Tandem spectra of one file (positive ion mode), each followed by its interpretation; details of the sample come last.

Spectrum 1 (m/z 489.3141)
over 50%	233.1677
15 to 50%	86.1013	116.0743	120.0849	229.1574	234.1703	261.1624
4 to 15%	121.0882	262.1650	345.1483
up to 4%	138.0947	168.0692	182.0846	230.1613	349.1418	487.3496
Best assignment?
Tentative composition C26H41N4O5+. A better scan would help confirm this. Confidence 0.62. RT 4.2 min.

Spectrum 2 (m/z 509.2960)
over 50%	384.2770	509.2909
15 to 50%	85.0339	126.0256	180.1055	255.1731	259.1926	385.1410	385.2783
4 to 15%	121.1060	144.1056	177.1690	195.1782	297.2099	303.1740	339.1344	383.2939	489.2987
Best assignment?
Ion C23H45N2O8S+, likely [M+H]+ of C23H44N2O8S; structure open. A better scan would help confirm this. Confidence 0.74. RT 4.4 min.
Structure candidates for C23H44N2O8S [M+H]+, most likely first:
C[N+](C)(C)CC(CC(=O)[O-])OC(=O)CCCCCCCCCCCCC(=O)NCCS(=O)(=O)O (in silico) (16%)
other (84%)

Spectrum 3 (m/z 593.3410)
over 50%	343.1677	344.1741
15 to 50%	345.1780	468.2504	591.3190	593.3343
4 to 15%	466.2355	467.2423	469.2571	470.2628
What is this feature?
Ion C33H45N4O6+, likely [M+H]+ of C33H44N4O6; structure open. A better scan would help confirm this. Confidence 0.82. RT 4.4 min.
Structure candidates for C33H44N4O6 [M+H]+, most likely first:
CCC1=C(C)C(=O)NC1CC1=NC(=Cc2[nH]c(CC3NC(=O)C(CC)C3C)c(C)c2CCC(=O)O)C(CCC(=O)O)=C1C (in silico) (10%)
CCC=C(C)C(Cc1[nH]c(C=C2N=C(CC3NC(=O)C(C)=C3CC)C(C)=C2CCC(=O)O)c(CCC(=O)O)c1C)NC=O (3%)
other (87%)

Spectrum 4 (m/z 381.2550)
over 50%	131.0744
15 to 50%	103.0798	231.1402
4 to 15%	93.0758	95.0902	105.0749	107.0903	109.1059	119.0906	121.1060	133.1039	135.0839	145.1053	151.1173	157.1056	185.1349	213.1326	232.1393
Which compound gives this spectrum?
Tentative composition C24H33N2O2+. Confidence 0.50. RT 4.5 min.

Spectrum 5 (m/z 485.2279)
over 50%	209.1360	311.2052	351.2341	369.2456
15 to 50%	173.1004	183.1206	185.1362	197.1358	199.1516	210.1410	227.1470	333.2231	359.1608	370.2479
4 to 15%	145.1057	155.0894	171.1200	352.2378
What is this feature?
Main product ions: 369.2456 C21H37O3S+, 351.2341 C21H35O2S+, 227.1470 C13H23OS+, 209.1360 C13H21S+, 199.1516 C12H23S+, 183.1206 C11H19S+. Ion C24H37O8S+, likely [M+H]+ of C24H36O8S; structure open. Confidence 0.74. RT 4.5 min.

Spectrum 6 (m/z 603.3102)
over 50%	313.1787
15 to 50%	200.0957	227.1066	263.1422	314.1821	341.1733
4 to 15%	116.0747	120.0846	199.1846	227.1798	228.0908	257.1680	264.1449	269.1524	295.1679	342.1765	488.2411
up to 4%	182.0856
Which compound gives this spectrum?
Assigned ions: 488.2411 C25H34N3O7+, 341.1733 C16H25N2O6+, 313.1787 C15H25N2O5+, 295.1679 C15H23N2O4+, 269.1524 C13H21N2O4+, 227.1798 C17H23+. Tentative composition C30H43N4O9+. Confidence 0.53. RT 4.6 min.

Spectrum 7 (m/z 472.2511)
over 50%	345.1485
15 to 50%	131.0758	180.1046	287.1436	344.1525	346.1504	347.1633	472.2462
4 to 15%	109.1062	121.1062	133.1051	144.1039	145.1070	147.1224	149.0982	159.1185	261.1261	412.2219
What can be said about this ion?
Tentative composition C25H34N3O6+. A better scan would help confirm this. Confidence 0.53. RT 4.6 min.

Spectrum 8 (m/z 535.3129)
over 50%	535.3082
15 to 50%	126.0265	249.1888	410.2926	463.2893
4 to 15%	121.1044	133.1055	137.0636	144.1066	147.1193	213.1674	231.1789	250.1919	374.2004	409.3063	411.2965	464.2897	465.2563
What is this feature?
Main product ions: 463.2893 C22H43N2O6S+, 409.3063 C23H41N2O4+. Tentative composition C25H47N2O8S+. Confidence 0.64. RT 4.7 min.
Structure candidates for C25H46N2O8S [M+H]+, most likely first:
C[N+](C)(C)CC(CC(=O)[O-])OC(=O)CCCCCCCC=CCCCCCC(=O)NCCS(=O)(=O)O (in silico) (22%)
other (78%)

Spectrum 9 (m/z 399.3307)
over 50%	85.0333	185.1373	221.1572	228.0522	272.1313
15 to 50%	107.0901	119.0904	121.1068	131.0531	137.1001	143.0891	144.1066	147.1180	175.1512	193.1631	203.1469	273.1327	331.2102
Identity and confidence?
Tentative composition C27H43O2+. A better scan would help confirm this. Much of the strong signal is not assigned to this ion. RT 4.7 min.

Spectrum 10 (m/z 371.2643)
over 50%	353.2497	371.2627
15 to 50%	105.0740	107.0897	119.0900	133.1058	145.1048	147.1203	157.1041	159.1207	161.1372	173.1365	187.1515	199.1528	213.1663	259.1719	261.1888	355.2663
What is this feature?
Peaks explained: 353.2497 C24H33O2+, 261.1888 C17H25O2+. Tentative composition C24H35O3+. Possibly formed in the source. Much of the strong signal is not assigned to this ion. RT 4.7 min.

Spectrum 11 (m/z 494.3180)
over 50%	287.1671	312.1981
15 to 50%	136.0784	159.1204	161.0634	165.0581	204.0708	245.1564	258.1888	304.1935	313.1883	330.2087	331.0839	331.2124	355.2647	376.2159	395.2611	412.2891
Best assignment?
Tentative composition C27H44NO7+. This spectrum alone may not be enough to confirm it. Much of the strong signal is not assigned to this ion. RT 4.8 min.

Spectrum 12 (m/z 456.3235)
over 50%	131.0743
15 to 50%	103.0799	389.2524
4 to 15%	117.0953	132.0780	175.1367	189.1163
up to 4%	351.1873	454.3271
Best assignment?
Tentative composition C21H46NO9+. A better scan would help confirm this. Confidence 0.67. RT 4.8 min.

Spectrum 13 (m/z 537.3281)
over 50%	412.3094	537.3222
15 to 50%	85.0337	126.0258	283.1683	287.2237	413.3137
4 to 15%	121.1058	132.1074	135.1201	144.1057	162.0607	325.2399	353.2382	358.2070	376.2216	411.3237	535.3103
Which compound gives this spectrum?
Tentative composition C25H49N2O8S+. A better scan would help confirm this. Confidence 0.68. RT 4.8 min.
Structure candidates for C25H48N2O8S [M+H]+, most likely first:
C[N+](C)(C)CC(CC(=O)[O-])OC(=O)CCCCCCCCCCCCCCC(=O)NCCS(=O)(=O)O (in silico) (14%)
other (86%)

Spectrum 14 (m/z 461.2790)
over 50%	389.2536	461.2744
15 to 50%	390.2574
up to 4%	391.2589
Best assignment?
Tentative composition C21H42NaO9+. A better scan would help confirm this. Confidence 0.60. RT 4.9 min.
Structure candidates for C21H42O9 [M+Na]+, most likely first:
CC(O)COC(C)COC(C)COC(C)COC(C)COC(C)COCCC(=O)O (13%)
CC(O)COC(C)COC(C)COC(C)COC(C)COC(C)COC(C)C(=O)O (in silico) (6%)
other (81%)

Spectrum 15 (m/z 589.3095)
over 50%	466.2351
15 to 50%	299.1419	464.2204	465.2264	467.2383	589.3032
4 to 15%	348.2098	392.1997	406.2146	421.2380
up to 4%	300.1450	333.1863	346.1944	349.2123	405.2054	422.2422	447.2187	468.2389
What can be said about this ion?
Fragments: 466.2351 C26H32N3O5+, 465.2264 C28H33O6+, 464.2204 C26H30N3O5+, 299.1419 C17H19N2O3+. Ion C33H41N4O6+, likely [M+H]+ of C33H40N4O6; structure open. Confidence 0.86. RT 4.9 min.
Structure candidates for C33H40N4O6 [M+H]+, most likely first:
CC=C1C(=CC2=NC(=Cc3[nH]c(CC4NC(=O)C(CC)=C4C)c(C)c3CCC(=O)O)C(CCC(=O)O)=C2C)NC(=O)C1C (in silico) (13%)
other (87%)

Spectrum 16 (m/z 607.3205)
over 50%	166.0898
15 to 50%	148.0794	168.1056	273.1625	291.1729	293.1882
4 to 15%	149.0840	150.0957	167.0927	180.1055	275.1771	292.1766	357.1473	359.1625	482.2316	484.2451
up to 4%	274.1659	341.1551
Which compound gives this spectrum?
Assigned ions: 291.1729 C16H23N2O3+, 273.1625 C16H21N2O2+. Tentative composition C33H43N4O7+. Much of the strong signal is not assigned to this ion. RT 5.0 min.

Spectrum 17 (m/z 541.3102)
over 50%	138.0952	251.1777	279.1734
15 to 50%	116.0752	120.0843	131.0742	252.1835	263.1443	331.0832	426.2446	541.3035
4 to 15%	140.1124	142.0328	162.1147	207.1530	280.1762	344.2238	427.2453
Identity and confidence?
Tentative composition C29H41N4O6+. A better scan would help confirm this. Confidence 0.61. RT 5.2 min.

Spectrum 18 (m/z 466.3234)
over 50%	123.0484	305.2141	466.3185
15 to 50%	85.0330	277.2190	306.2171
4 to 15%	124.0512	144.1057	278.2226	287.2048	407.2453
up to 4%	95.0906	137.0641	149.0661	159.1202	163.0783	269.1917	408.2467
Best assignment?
Main product ions: 407.2453 C23H35O6+, 305.2141 C19H29O3+, 287.2048 C19H27O2+, 277.2190 C18H29O2+. Composition C26H44NO6+; not identified further. RT 5.3 min.

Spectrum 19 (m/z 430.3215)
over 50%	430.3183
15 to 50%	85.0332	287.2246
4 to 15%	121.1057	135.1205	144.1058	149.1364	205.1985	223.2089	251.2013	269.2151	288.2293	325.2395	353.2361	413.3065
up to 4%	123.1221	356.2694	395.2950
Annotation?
Tentative composition C23H44NO6+. A better scan would help confirm this. RT 5.4 min.

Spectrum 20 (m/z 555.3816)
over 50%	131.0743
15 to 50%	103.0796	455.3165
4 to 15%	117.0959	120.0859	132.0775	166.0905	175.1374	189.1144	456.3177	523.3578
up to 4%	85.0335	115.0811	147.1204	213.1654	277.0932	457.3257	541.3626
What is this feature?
Tentative composition C27H55O11+. This ion alone may not settle the call. Much of the strong signal is not assigned to this ion. RT 5.5 min.

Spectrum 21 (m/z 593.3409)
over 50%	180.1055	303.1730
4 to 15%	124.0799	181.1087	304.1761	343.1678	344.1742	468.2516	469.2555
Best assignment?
Main product ions: 468.2516 C26H34N3O5+, 343.1678 C19H23N2O4+, 303.1730 C17H23N2O3+. Composition C33H45N4O6+; not identified further. RT 5.5 min.

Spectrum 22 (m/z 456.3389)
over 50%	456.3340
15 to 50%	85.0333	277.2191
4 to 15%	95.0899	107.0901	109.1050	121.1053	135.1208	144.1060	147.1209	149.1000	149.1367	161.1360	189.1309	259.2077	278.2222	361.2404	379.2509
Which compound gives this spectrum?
Main product ions: 379.2509 C22H35O5+, 361.2404 C22H33O4+, 277.2191 C18H29O2+. Tentative composition C25H46NO6+. RT 5.6 min.

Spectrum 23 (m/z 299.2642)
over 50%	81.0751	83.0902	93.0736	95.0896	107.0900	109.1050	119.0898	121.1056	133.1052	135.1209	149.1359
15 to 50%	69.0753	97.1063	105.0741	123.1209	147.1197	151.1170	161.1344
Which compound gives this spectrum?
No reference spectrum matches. Formula: undetermined. RT 5.6 min.

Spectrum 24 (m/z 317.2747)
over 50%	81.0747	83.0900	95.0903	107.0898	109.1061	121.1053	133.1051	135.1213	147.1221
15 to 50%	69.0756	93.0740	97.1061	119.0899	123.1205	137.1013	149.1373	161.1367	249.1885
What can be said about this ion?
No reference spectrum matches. Formula: undetermined. RT 5.7 min.

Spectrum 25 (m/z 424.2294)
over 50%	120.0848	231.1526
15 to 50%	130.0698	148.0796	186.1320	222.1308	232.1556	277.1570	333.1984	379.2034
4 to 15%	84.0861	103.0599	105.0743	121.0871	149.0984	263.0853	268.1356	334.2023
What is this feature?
Tentative composition C24H30N3O4+. A better scan would help confirm this. RT 5.7 min.

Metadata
Organism or sample type: Mus musculus
Instrument: impact
Sample metadata: treatment: Trypanosoma cruzi infection (CL+Luc); infection phase: post; time: day 90 post-infection; health: Chagas disease (infected); material: feces; latitude and longitude as deposited: 32.84 N, 117.26 W; extract: 50% methanol; method: LC-MS C18 positive ESI, maXis Impact
MassIVE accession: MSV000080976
